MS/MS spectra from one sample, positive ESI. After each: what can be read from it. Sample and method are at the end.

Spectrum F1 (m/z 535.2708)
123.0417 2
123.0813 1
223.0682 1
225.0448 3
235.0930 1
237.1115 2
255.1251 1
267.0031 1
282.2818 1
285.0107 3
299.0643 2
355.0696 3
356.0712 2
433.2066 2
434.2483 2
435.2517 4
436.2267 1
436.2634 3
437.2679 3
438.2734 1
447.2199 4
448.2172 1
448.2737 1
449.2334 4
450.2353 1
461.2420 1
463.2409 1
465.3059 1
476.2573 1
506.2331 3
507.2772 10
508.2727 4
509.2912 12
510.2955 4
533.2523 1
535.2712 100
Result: Neutral losses: CO to 507.2772. Small ions: 123.0813 C8H11O+. No confident formula. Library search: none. RT = 497 s

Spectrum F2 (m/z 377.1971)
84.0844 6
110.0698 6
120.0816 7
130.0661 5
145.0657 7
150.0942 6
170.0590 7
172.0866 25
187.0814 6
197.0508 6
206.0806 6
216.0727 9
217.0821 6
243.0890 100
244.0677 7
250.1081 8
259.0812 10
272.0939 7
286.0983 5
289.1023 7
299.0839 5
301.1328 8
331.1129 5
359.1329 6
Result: Tentative composition C21H29O6+. The call may need more than this one scan. Some main peaks are unassigned, so the spectrum may be mixed. RT = 175 s

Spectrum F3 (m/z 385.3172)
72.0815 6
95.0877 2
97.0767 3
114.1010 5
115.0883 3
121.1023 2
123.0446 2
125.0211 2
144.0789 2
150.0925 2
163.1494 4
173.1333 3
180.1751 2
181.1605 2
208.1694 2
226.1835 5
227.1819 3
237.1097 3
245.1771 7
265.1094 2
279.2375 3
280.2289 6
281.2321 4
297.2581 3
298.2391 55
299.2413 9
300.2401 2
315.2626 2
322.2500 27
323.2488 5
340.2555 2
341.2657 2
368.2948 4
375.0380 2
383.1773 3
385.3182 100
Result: Small ions: 173.1333 C13H17+, 163.1494 C12H19+, 72.0815 C4H10N+. Formula candidates: C20H41N4O3+ 0.21. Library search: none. RT = 260 s

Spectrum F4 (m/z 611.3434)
84.0804 5 C5H10N+
150.0914 37 C9H12NO+
166.0833 5 C4H12N3O4+
168.1017 100 C9H14NO2+
169.1056 11
177.0611 5 C4H9N4O4+
181.0834 6 C5H13N2O5+
193.0814 6 C6H13N2O5+
194.0625 4
209.0792 7
233.1657 7 C14H21N2O+
275.1744 48 C16H23N2O2+
279.1543 6 C11H23N2O6+
293.1873 57 C16H25N2O3+
294.1867 13 C20H24NO+
326.1696 6 C15H24N3O5+
351.1807 7
367.2125 7
397.1388 5 C21H21N2O6+
403.2041 5
609.3395 9
611.3504 13 C33H47N4O7+ (precursor)
Result: Ion C33H47N4O7+, likely [M+H]+ of C33H46N4O7; structure open. Likely class: Tetrapyrroles and derivatives. This scan alone may not settle the call. RT = 288 s

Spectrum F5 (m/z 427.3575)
81.0720 14
93.0701 22 C7H9+
95.0864 43 C7H11+
97.0661 32
105.0694 43 C8H9+
107.0864 46 C8H11+
109.1018 36 C8H13+
111.0813 16 C7H11O+
119.0853 55 C9H11+
121.1020 40 C9H13+
123.0407 19
123.1165 17 C9H15+
131.0861 30 C10H11+
133.1015 99 C10H13+
135.1175 37 C10H15+
145.1007 48 C11H13+
147.1183 89
149.1339 37
159.1160 66 C12H15+
161.1330 78 C12H17+
162.1342 14
163.1487 30 C12H19+
173.1328 56 C13H17+
175.1501 100
177.1643 60 C13H21+
187.1495 55 C14H19+
189.1645 90 C14H21+
193.1573 33
201.1646 76 C15H21+
203.1792 36 C15H23+
205.1588 64 C14H21O+
207.1734 16 C14H23O+
215.1802 34 C16H23+
219.1760 19 C15H23O+
229.1956 27 C17H25+
237.1119 25
Result: Ion formula C29H47O2+; adduct and structure open. RT = 392 s

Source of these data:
Species: Rhinoceros unicornis
Acquired on: maXis
Study design: Fecal extracts from rhinoceros were analysed by LC-MS/MS before and after fecal microbiota transplant (FMT).
Method: maXis C18 UHPLC positive
Material: feces
Extract: methanol
Title: SD Zoo - Rhino FMT - Maxis
MassIVE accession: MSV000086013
